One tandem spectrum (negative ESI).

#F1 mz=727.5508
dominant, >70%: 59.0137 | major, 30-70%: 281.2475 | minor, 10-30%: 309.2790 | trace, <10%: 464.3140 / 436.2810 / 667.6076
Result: Small ions: 59.0137 C2H3O2-. Formula: undetermined. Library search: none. Retention 710 s. Collision energy 20.

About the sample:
Organism listed for the study: Mesocricetus auratus
Mass spectrometer: Agilent 6545 QTOF
Run details: material: Brain; chromatography: Reversed phase; Agilent InfinityLab Poroshell 120 EC-C18 (100 x 3mm,2.7um)
Dataset: Advanced Lipidomics Using UHPLC-ESI-QTOF-MS/MS Reveals Novel Lipids in Hibernating Syrian Hamsters
Accession: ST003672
